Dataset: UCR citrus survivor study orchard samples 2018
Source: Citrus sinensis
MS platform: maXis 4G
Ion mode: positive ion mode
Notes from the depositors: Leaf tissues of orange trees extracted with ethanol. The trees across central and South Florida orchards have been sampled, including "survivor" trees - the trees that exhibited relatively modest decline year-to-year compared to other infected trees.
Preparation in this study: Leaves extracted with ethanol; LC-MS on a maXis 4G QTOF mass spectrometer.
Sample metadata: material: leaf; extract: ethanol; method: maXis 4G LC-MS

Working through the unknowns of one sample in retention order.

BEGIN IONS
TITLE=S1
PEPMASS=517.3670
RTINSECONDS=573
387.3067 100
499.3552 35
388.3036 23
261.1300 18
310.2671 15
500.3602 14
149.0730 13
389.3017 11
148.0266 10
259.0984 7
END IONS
Losses from the precursor: H2O to 499.3552. Tentative composition C27H53N2O5S+.

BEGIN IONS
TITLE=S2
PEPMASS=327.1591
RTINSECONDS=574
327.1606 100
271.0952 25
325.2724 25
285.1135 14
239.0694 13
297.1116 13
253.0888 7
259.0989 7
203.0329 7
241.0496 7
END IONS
Losses from the precursor: C3H6 to 285.1135. Likely formula C20H22O4 ([M+H]+, ion C20H23O4+). This scan alone may not settle the call.
Structure candidates for C20H22O4 [M+H]+, most likely first: Dentatin, C=CC(C)(C)c1c2c(c(OC)c3ccc(=O)oc13)C=CC(C)(C)O2: 30%; Dehydrodieugenol, C=CCc1cc(OC)c(O)c(-c2cc(CC=C)cc(OC)c2O)c1: 12%; C=CCc1cc(O)c(-c2cc(OC)c(CC=C)cc2O)cc1OC: 6%; C=CCc1cc(OC)c(O)c(-c2cc(CC=C)c(O)c(OC)c2)c1: 4%; C=CCc1cc(O)c(O)c(-c2cc(CC=C)cc(OC)c2OC)c1: 4%; none of these: 44%

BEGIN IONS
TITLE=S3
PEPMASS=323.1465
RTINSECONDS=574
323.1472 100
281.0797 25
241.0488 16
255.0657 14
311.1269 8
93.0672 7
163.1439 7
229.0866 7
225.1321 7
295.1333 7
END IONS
Tentative composition C15H24NaO6+. May be an in-source fragment.

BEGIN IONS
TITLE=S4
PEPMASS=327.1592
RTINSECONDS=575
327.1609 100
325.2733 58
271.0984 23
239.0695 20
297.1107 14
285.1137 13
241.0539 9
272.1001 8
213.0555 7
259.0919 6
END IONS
The ion is C20H23O4+. This scan alone may not settle the call.

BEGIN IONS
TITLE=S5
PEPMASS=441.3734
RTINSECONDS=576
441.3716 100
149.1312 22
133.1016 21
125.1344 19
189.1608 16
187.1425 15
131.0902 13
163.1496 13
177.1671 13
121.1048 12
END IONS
Tentative composition C30H49O2+.

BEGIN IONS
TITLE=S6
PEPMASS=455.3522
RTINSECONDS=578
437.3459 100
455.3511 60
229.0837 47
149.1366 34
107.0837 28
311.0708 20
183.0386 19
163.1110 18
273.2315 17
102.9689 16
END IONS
The ion is C30H47O3+. Some main peaks are unassigned, so the spectrum may be mixed.

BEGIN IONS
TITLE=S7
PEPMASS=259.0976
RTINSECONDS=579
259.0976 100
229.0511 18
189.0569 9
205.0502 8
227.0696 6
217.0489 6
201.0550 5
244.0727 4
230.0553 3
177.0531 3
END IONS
Likely formula C15H14O4 ([M+H]+, ion C15H15O4+).

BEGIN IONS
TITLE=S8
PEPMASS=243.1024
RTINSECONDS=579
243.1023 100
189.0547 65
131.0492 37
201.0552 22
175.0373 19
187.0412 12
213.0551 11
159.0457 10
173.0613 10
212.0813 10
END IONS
Losses from the precursor: C3H6 to 201.0552. The ion is C15H15O3+. This scan alone may not settle the call.
Structure candidates for C15H16O4 [M+H-H2O]+, most likely first: Auraptenol, C=C(C)C(O)Cc1c(OC)ccc2ccc(=O)oc12: 13%; none of these: 87%

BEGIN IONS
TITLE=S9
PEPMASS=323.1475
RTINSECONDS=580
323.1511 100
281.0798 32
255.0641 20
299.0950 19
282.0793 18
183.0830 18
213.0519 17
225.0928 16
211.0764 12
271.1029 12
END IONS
Unassigned.

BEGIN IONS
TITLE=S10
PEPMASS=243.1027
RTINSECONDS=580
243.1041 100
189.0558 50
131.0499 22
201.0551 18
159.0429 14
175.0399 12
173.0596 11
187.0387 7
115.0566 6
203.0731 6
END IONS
Losses from the precursor: C3H6 to 201.0551, C5H8 to 175.0399.

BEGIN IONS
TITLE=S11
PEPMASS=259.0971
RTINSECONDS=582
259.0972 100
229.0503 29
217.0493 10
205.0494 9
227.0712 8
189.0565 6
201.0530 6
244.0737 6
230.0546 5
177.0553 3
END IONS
Losses from the precursor: CH4O to 227.0712, C3H6 to 217.0493. Likely formula C15H14O4 ([M+H]+, ion C15H15O4+). Class: Coumarins and derivatives.
Structure candidates for C15H14O4 [M+H]+, most likely first: Xanthoxyletin, COc1c2c(cc3oc(=O)ccc13)OC(C)(C)C=C2: 24%; 5-Methoxyseselin, COc1cc2c(c3oc(=O)ccc13)C=CC(C)(C)O2: 7%; none of these: 69%

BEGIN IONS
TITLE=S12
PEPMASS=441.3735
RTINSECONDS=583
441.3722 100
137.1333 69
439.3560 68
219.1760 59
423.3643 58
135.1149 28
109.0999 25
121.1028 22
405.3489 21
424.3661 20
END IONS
Losses from the precursor: H2O to 423.3643. Likely formula C30H48O2 ([M+H]+, ion C30H49O2+).

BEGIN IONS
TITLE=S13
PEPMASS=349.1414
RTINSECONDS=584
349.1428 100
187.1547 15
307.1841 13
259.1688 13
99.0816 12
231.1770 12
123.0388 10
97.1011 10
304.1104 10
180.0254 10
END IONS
Tentative composition C20H22NaO4+. This scan alone may not settle the call.

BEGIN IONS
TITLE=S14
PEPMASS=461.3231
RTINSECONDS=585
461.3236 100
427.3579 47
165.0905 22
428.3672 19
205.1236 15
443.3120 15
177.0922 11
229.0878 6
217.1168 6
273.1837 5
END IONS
Losses from the precursor: H2O to 443.3120.

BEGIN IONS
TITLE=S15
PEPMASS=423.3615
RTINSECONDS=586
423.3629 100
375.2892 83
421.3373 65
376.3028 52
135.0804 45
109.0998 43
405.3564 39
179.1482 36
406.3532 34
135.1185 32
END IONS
Tentative composition C30H47O+. Another ion of the same compound would help confirm this. Some main peaks are unassigned, so the spectrum may be mixed.

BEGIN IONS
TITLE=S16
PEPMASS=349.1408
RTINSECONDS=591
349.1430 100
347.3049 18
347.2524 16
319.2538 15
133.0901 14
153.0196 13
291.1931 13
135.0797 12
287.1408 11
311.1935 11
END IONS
Tentative composition C20H22NaO4+. This scan alone may not settle the call.

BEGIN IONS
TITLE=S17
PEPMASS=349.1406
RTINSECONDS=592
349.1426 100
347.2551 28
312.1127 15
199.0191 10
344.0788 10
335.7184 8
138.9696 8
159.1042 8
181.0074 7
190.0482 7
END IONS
Tentative composition C20H22NaO4+. This scan alone may not settle the call.

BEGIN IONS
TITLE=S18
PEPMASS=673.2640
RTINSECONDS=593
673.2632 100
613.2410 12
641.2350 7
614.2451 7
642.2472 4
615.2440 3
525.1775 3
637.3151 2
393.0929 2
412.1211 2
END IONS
Losses from the precursor: C2H4O2 to 613.2410. Tentative composition C36H42NaO11+. This scan alone may not settle the call.

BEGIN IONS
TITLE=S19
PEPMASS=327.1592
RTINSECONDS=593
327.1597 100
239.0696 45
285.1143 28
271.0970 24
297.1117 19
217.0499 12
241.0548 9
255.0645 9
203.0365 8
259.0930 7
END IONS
Losses from the precursor: C4H8 to 271.0970. The ion is C20H23O4+. This scan alone may not settle the call.
Structure candidates for C20H22O4 [M+H]+, most likely first: Dentatin, C=CC(C)(C)c1c2c(c(OC)c3ccc(=O)oc13)C=CC(C)(C)O2: 27%; Dehydrodieugenol, C=CCc1cc(OC)c(O)c(-c2cc(CC=C)cc(OC)c2O)c1: 9%; C=CCc1cc(OC)c(O)c(-c2cc(CC=C)c(O)c(OC)c2)c1: 7%; C=CCc1cc(O)c(-c2c(O)cc(CC=C)cc2OC)c(OC)c1: 4%; none of these: 53%

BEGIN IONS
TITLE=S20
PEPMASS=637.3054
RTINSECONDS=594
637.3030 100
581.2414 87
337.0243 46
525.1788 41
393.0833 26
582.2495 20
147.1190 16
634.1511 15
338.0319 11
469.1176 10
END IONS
Losses from the precursor: C4H8 to 581.2414. Tentative composition C33H51O8P2+.
Structure candidates for C33H50O8P2 [M+H]+, most likely first: CC(C)(C)c1ccc(OP2(=O)OCC3(CO2)COP(=O)(Oc2ccc(C(C)(C)C)cc2C(C)(C)C)OC3)c(C(C)(C)C)c1: 47%; none of these: 53%

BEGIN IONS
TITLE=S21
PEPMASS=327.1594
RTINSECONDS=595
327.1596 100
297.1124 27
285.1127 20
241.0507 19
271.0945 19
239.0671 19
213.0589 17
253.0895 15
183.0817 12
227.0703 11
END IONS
Losses from the precursor: C3H6 to 285.1127. The ion is C20H23O4+. This scan alone may not settle the call.

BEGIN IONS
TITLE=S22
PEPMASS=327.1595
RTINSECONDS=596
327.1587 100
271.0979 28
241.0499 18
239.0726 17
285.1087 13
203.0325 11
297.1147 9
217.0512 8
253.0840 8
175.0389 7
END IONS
Losses from the precursor: C4H8 to 271.0979. The ion is C20H23O4+. This scan alone may not settle the call.

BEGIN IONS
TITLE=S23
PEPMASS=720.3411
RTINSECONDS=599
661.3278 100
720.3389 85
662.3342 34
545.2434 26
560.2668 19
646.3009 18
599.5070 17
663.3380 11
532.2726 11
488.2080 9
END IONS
No annotation.

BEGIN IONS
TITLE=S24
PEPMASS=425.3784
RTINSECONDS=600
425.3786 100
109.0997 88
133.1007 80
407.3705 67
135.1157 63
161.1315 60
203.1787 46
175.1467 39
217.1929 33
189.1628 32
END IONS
The ion is C30H49O+.

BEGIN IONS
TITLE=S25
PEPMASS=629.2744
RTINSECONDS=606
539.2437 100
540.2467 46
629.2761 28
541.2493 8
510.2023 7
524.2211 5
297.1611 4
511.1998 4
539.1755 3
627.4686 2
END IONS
Likely formula C36H38N4O5 ([M+Na]+, ion C36H38N4NaO5+).

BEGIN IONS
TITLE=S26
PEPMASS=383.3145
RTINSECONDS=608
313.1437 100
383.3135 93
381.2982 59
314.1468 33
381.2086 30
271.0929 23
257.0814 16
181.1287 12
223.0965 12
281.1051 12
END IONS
No annotation.

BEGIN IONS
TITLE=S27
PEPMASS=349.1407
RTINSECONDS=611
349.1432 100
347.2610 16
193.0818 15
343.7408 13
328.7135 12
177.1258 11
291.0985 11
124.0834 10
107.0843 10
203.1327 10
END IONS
Tentative composition C20H22NaO4+. This scan alone may not settle the call.

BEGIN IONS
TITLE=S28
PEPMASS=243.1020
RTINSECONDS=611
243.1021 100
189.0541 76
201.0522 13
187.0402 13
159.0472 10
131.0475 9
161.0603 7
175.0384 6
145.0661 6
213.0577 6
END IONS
Losses from the precursor: C4H8 to 187.0402. The ion is C15H15O3+. This scan alone may not settle the call.
Structure candidates for C15H16O4 [M+H-H2O]+, most likely first: Auraptenol, C=C(C)C(O)Cc1c(OC)ccc2ccc(=O)oc12: 19%; Micromarin F, COc1ccc2ccc(=O)oc2c1CC=C(C)CO: 8%; none of these: 73%

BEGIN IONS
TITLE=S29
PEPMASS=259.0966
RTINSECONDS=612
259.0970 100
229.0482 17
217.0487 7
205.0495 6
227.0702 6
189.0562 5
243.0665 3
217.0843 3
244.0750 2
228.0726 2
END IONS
Losses from the precursor: CH4O to 227.0702, C3H6 to 217.0487. Tentative composition C15H15O4+. May be an in-source fragment.

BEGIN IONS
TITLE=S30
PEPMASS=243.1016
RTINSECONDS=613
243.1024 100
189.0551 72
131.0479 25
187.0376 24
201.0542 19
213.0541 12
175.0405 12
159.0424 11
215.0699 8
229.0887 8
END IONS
Losses from the precursor: C2H4 to 215.0699, C3H6 to 201.0542. The ion is C15H15O3+. This scan alone may not settle the call.
Structure candidates for C15H16O4 [M+H-H2O]+, most likely first: Auraptenol, C=C(C)C(O)Cc1c(OC)ccc2ccc(=O)oc12: 30%; none of these: 70%
